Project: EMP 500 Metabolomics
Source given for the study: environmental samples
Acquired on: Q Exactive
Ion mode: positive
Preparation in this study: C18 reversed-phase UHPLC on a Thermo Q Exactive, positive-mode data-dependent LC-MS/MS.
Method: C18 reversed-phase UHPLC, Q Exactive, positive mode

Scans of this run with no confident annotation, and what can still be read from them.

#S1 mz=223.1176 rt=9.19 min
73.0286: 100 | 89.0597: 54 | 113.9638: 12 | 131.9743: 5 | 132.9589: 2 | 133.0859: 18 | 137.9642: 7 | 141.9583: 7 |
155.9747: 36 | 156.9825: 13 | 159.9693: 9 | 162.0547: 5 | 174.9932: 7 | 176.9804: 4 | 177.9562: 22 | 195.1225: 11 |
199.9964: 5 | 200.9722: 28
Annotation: Tentatively 2-[2-[2-(2-hydroxyethoxy)ethoxy]ethoxy]ethyl formate, O=COCCOCCOCCOCCO or a related isomer (C9H18O6, [M+H]+). Likely class: Carboxylic acids and derivatives. (p = 0.52).
Peak assignments: 73.0286: C3H5O2+ (C6H14O4 lost); 89.0597: C4H9O2+ (C5H10O4 lost); 133.0859: C6H13O3+ (C3H6O3 lost); 195.1225: C8H19O5+ (CO lost)
Candidates for C9H18O6 [M+H]+, with the chance of each: 2-[2-[2-(2-hydroxyethoxy)ethoxy]ethoxy]ethyl formate, O=COCCOCCOCCOCCO (45%); other (55%)

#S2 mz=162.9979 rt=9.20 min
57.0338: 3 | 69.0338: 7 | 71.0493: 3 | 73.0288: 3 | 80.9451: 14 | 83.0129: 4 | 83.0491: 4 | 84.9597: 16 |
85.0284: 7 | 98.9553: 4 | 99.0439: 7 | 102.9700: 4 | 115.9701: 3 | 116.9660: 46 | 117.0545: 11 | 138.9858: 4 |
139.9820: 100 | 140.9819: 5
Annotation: Reads as inorganic or metal-containing ion. A better scan would help confirm this. (p = 0.78)

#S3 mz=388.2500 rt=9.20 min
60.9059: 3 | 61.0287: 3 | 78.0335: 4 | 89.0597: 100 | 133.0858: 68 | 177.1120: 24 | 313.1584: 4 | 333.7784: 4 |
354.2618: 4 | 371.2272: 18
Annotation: Fragments with one fitting formula: 133.0858 C6H13O3+, 89.0597 C4H9O2+. Ranked ion formulas (unconfirmed): C20H38NO4S+, score 0.90. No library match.

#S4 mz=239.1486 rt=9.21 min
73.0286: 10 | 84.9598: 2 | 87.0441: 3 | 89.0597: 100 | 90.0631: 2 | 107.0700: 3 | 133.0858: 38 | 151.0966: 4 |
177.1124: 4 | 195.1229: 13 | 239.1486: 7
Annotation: [M+H]+ of C10H22O6, probably pentaethylene glycol, OCCOCCOCCOCCOCCO. (p = 0.88).
Peak assignments: 73.0286: C3H5O2+ (C7H18O4 lost); 89.0597: C4H9O2+ (piece *CCOCCO); 133.0858: C6H13O3+ (piece *CCOCCOCCO); 151.0966: C6H15O4+ (piece *OCCOCCOCCO); 195.1229: C8H19O5+ (C2H4O lost); 239.1486: C10H23O6+ (precursor)
Candidates for C10H22O6 [M+H]+, with the chance of each: pentaethylene glycol, OCCOCCOCCOCCOCCO (88%); other (12%)

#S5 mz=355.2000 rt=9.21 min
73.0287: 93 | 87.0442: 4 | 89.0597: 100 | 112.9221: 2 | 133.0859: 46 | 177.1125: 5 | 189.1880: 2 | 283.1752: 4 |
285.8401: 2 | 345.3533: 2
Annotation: Fragments with one fitting formula: 133.0859 C6H13O3+, 89.0597 C4H9O2+, 73.0287 C3H5O2+. No confident formula. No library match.

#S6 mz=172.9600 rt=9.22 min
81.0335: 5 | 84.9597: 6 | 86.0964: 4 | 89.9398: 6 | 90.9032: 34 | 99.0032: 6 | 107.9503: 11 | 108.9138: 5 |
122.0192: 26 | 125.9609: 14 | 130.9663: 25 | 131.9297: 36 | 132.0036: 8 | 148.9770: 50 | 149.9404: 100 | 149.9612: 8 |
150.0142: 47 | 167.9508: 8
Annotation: Reads as inorganic or metal-containing ion. (p = 0.80)

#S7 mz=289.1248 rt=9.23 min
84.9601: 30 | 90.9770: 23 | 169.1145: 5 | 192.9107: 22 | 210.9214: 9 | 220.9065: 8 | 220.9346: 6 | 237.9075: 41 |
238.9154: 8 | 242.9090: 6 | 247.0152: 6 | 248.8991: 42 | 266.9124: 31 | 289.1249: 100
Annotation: Reads as inorganic or metal-containing ion. (p = 0.80)

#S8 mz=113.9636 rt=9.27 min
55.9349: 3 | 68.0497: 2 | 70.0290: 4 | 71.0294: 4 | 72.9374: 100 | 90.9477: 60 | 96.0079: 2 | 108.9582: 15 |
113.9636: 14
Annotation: Likely iron adduct ion: FeC2H4NO+. (p = 0.97)

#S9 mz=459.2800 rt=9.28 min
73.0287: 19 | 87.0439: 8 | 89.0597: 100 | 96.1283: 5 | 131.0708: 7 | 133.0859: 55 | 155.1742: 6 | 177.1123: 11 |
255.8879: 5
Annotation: Likely decaethylene glycol, OCCOCCOCCOCCOCCOCCOCCOCCOCCOCCO or a close isomer (C20H42O11, [M+H]+). (p = 0.88).
Peak assignments: 73.0287: C3H5O2+; 87.0439: C4H7O2+; 89.0597: C4H9O2+; 131.0708: C6H11O3+; 133.0859: C6H13O3+; 177.1123: C8H17O4+
Candidates for C20H42O11 [M+H]+, with the chance of each: decaethylene glycol, OCCOCCOCCOCCOCCOCCOCCOCCOCCOCCO (46%); other (54%)

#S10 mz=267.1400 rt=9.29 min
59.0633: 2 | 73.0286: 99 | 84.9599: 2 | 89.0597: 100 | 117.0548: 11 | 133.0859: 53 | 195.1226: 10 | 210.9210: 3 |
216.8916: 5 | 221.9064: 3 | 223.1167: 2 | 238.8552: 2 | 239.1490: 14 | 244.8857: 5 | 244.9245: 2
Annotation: Fragments with one fitting formula: 89.0597 C4H9O2+, 73.0286 C3H5O2+. No confident formula. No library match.

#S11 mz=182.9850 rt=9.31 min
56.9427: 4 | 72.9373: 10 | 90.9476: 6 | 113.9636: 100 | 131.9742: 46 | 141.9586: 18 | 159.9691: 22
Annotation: Reads as inorganic or metal-containing ion. (p = 0.80)

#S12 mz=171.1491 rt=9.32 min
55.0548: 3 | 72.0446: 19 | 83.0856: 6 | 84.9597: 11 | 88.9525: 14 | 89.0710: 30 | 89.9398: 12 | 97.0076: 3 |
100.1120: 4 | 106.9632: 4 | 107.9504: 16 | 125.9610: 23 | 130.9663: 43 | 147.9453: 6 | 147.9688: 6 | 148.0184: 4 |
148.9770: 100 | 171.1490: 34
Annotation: Tentative composition C9H19N2O+. Much of the strong signal is not assigned to this ion.

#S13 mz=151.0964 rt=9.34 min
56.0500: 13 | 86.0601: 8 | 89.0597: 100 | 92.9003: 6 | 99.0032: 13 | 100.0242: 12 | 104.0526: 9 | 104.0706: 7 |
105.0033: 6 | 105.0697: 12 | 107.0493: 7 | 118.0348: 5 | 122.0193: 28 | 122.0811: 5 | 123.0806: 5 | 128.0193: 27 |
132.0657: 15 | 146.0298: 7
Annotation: Tentatively Triethylene glycol, OCCOCCOCCO or a related isomer (C6H14O4, [M+H]+).

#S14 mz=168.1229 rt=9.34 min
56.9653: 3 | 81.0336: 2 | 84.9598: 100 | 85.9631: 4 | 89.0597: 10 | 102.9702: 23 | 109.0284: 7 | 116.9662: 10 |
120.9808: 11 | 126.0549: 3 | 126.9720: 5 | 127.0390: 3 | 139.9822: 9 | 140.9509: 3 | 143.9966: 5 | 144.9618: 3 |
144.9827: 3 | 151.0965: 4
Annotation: C6H18NO4+; most likely C6H14O4 as [M+NH4]+. No structure assigned. Much of the strong signal is not assigned to this ion.

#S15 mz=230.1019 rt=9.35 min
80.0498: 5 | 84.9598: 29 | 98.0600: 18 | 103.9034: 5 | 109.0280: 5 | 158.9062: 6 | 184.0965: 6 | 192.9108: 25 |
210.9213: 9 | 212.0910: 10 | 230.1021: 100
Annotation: Tentative composition C10H16NO5+. A better scan would help confirm this.

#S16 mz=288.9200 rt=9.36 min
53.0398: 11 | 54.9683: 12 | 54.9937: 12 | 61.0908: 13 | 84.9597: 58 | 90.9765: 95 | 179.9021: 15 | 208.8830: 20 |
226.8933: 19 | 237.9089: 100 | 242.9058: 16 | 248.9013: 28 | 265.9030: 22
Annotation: Reads as inorganic or metal-containing ion. (p = 0.80)

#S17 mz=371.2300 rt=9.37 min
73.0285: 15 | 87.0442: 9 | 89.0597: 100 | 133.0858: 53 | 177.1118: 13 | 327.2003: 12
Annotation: Likely Octaethylene glycol, OCCOCCOCCOCCOCCOCCOCCOCCO or a close isomer (C16H34O9, [M+H]+). (p = 0.77).
Peak assignments: 73.0285: C3H5O2+; 87.0442: C4H7O2+; 89.0597: C4H9O2+; 133.0858: C6H13O3+; 177.1118: C8H17O4+ (C8H18O5 lost); 327.2003: C14H31O8+ (C2H4O lost)
Candidates for C16H34O9 [M+H]+, with the chance of each: Octaethylene glycol, OCCOCCOCCOCCOCCOCCOCCOCCO (33%); other (67%)

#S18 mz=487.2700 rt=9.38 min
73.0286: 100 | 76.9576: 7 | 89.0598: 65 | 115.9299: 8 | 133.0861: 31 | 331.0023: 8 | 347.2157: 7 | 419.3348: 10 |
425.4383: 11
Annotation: Fragments with one fitting formula: 133.0861 C6H13O3+, 89.0598 C4H9O2+, 73.0286 C3H5O2+. Ranked ion formulas (unconfirmed): C28H39O7+, score 0.09. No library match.

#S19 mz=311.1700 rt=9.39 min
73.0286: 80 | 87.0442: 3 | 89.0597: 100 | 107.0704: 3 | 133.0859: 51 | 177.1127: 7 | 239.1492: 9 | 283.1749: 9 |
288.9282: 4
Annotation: Tentatively O=COCCOCCOCCOCCOCCOCCO or a related isomer (C13H26O8, [M+H]+). (p = 0.52).
Peak assignments: 73.0286: C3H5O2+; 89.0597: C4H9O2+; 133.0859: C6H13O3+ (C7H14O5 lost); 177.1127: C8H17O4+ (C5H10O4 lost); 239.1492: C10H23O6+ (C3H4O2 lost); 283.1749: C12H27O7+ (CO lost)
Candidates for C13H26O8 [M+H]+, with the chance of each: O=COCCOCCOCCOCCOCCOCCO (41%); O=C(O)CCOCCOCCOCCOCCOCCO (3%); other (56%)

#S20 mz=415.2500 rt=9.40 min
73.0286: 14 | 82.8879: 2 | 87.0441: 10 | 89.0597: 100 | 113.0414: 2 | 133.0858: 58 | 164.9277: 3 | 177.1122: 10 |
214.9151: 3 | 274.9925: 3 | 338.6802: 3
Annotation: Ranked ion formulas (unconfirmed): C22H39O5S+, score 0.75. Top candidate: [M+H]+ of C22H38O5S. If C22H39O5S+: main product ions: 87.0441 C4H7O2+, 73.0286 C3H5O2+. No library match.

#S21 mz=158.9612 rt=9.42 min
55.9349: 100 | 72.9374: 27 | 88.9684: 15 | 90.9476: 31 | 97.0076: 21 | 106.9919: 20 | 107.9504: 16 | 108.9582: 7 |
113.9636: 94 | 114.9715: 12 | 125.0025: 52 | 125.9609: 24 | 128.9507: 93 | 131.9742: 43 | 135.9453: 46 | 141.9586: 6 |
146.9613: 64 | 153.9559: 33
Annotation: Reads as inorganic or metal-containing ion. (p = 0.80)

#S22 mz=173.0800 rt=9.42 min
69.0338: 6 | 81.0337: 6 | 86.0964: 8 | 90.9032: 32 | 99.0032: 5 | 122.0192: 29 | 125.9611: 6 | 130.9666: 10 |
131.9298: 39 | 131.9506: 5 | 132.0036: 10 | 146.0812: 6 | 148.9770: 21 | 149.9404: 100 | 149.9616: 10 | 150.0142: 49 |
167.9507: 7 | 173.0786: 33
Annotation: Tentative composition C7H10N4Na+. Possibly formed in the source. Much of the strong signal is not assigned to this ion.

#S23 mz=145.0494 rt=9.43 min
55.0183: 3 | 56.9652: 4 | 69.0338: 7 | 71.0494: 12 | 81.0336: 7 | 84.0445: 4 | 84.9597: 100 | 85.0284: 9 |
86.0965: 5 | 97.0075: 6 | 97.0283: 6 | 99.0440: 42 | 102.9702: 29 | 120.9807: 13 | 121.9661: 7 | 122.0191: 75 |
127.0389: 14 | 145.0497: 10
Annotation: Tentative composition C6H9O4+. Much of the strong signal is not assigned to this ion.

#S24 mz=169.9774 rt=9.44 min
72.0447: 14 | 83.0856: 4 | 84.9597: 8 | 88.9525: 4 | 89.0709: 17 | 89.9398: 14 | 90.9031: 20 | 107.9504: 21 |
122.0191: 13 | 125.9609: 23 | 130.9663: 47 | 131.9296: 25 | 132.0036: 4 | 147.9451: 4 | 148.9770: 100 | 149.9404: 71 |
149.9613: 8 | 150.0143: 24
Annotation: Reads as inorganic or metal-containing ion. (p = 0.80)

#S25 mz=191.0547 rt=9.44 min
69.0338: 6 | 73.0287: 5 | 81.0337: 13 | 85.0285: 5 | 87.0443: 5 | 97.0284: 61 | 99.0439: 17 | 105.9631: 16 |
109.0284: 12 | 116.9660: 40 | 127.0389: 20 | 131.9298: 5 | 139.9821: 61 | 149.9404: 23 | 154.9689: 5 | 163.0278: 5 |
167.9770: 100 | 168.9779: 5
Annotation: Composition C7H11O6+; not identified further. Much of the strong signal is not assigned to this ion.
